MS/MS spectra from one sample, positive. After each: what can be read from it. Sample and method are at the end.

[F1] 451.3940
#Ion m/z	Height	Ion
79.0551	11.5	C6H7+
81.0706	44.5	C6H9+
85.0655	48.8	C5H9O+
93.0706	28.6	C7H9+
95.0860	71.6	C7H11+
105.0705	17.2	C8H9+
107.0863	29.5	C8H11+
109.1016	26.6	C8H13+
119.0862	18.5	C9H11+
121.1018	36.9	C9H13+
123.1174	12.8	C9H15+
133.1017	28.7	C10H13+
135.1172	24.1	C10H15+
145.1017	20.3	C11H13+
147.1168	28.4	C11H15+
149.1327	29.4	C11H17+
159.1173	27.2	C12H15+
161.1321	26.7
163.1489	18.9	C12H19+
173.1331	13.8	C13H17+
175.1484	14.6	C13H19+
187.1485	16.2	C14H19+
201.1641	24.1	C15H21+
203.1796	11.8	C15H23+
215.1800	15.2	C16H23+
255.2110	12.2	C19H27+ loss of C13H24O
283.2433	15.0	C21H31+ loss of C11H20O
451.3935	100.0	C32H51O+ precursor
ID: Composition C32H51O+; not identified further. A better scan would help confirm this. Retention 484 s.

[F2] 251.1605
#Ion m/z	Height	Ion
84.0815	17.8	C5H10N+ loss of C5H13NO5
84.9604	16.6
89.1078	7.8	C4H13N2+ loss of C6H10O5
118.9410	5.8
130.0866	4.2	C6H12NO2+ loss of C4H11NO3
154.0861	3.0	C8H12NO2+ loss of C2H11NO3
158.9281	19.0
162.0763	4.2	C6H12NO4+ loss of C4H11NO
167.1184	2.6	C9H15N2O+ loss of CH8O4
176.9386	10.7
186.9230	8.1
190.9985	9.9
198.1127	48.5	C10H16NO3+ loss of 2 H2O + NH3
204.9336	19.2
209.0092	14.1
214.9178	16.9
215.1393	35.1	C10H19N2O3+ loss of 2 H2O
216.1235	59.8	C10H18NO4+ loss of H2O + NH3
222.9446	2.6
232.9286	62.8
232.9503	4.0
233.1498	29.5	C10H21N2O4+ loss of H2O
234.1332	13.5
251.1606	100.0	C10H23N2O5+ precursor
ID: Ion C10H23N2O5+, likely [M+H]+ of C10H22N2O5; structure open. Likely class: Organooxygen compounds. Retention 32 s.
Possible structures for C10H22N2O5 [M+H]+ (probability): NCCCCNCC(=O)C(O)C(O)C(O)CO (in silico) 0.07 | NCCCCNCC1(O)OC(CO)C(O)C1O (in silico) 0.03 | NCCCCNCC1(O)OCC(O)C(O)C1O (in silico) 0.03 | not listed 0.87

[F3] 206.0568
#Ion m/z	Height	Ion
85.0294	4.8
86.0971	22.5	C5H12N+ loss of H2NaO4P
87.0337	5.0
128.9512	16.1
142.0505	8.0
146.9820	100.0	C2H5NaO4P+ loss of C3H9N
206.0569	28.5	C5H14NNaO4P+ precursor
ID: Likely Phosphocholine, C[N+](C)(C)CCOP(=O)([O-])O (C5H14NO4P, [M+Na]+). Likely class: Organic phosphoric acids and derivatives. Retention 41 s.
Possible structures for C5H14NO4P [M+Na]+ (probability): Phosphocholine, C[N+](C)(C)CCOP(=O)([O-])O 0.71 | not listed 0.29

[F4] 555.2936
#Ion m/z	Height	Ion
81.0708	9.7	C6H9+
83.0863	6.4	C6H11+
85.1019	5.4	C6H13+
95.0864	12.7	C7H11+
97.1023	5.3	C7H13+
98.9848	34.1	H4O4P+
109.0297	5.7	C6H5O2+
109.1024	8.4	C8H13+
123.1177	4.6	C9H15+
155.0106	100.0	C3H8O5P+
308.9119	5.6
313.2741	64.3	C19H37O3+
317.0646	5.7	C9H18O10P+
393.2415	8.4	C19H38O6P+ loss of C6H10O5
401.2927	6.3	C22H41O6+ loss of C3H7O5P
531.7079	4.5
ID: Likely the lipid LPI 16:0 (C25H49O12P, [M+H-H2O]+). Retention 333 s.

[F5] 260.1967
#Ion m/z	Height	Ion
84.0815	58.8	C5H10N+ loss of C7H16N2O3
86.0972	65.0	C5H12N+ loss of C7H14N2O3
101.1079	4.1	C5H13N2+ loss of C7H13NO3
104.1076	99.8	C5H14NO+ loss of C7H12N2O2
105.1108	19.3
106.1120	17.5
125.0003	5.0
127.0046	8.4
129.1026	78.2	C6H13N2O+ loss of C6H13NO2
130.0866	66.9	C6H12NO2+ loss of C6H14N2O
140.0320	33.0
143.0318	23.1
147.1131	100.0	C6H15N2O2+ loss of C6H11NO
170.0430	4.0
180.0631	4.3
186.0788	6.0
224.0531	5.7
242.0639	14.1
242.1862	8.4
243.1709	4.3	C12H23N2O3+ loss of NH3
260.1970	49.9	C12H26N3O3+ precursor
ID: Ion C12H26N3O3+, likely [M+H]+ of C12H25N3O3; structure open. Likely class: Carboxylic acids and derivatives. Retention 35 s.
Possible structures for C12H25N3O3 [M+H]+ (probability): isoleucyl-lysine, CCC(C)C(N)C(=O)NC(CCCCN)C(=O)O 0.20 | leucyllysine, CC(C)CC(N)C(=O)NC(CCCCN)C(=O)O 0.12 | not listed 0.68

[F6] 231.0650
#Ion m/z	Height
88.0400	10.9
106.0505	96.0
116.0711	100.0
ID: Ion formula probably C13H11O4+. May be an in-source fragment. Much of the strong signal is not assigned to this ion. Retention 36 s.

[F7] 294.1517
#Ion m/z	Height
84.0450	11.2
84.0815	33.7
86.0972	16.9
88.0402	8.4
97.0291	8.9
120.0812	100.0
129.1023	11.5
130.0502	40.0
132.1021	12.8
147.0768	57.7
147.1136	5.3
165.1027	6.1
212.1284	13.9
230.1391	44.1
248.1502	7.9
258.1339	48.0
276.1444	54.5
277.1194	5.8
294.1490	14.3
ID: Small ions: 120.0812 C8H10N+, 97.0291 C5H5O2+, 88.0402 C3H6NO2+, 86.0972 C5H12N+, 84.0815 C5H10N+, 84.0450 C4H6NO+. Often a marker: 120.0812 (phenylalanine immonium), 86.0972 (leucine or isoleucine immonium), 84.0815 (lysine or pipecolate immonium); isomers are possible. Retention 54 s.

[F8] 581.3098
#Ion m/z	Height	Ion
79.0549	4.8	C6H7+
81.0342	7.5	C5H5O+
81.0706	12.6	C6H9+
83.0863	9.9	C6H11+
93.0703	8.7	C7H9+
95.0861	16.1	C7H11+
97.1018	8.2	C7H13+
98.9848	46.8	H4O4P+
107.0855	5.3	C8H11+
109.0294	4.7	C6H5O2+
109.1018	7.9	C8H13+
111.0805	4.8	C7H11O+
121.1017	14.1	C9H13+
135.1169	13.1	C10H15+
143.9005	4.7
149.1337	4.8	C11H17+
155.0106	100.0	C3H8O5P+
247.2426	7.5	C18H31+
265.2534	18.6	C18H33O+
317.0666	4.7
339.2897	77.4	C21H39O3+
ID: A weak lead: LPI 18:1, C27H51O12P, [M+H-H2O]+. Retention 393 s.

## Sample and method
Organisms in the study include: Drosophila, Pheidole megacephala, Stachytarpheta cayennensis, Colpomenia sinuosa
Acquired on: Q Exactive
Extract: methanol-water (4:1)
Material: insect
Method: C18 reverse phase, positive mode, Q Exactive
Latitude and longitude as deposited: 21.62 N, 158.01 W
Dataset: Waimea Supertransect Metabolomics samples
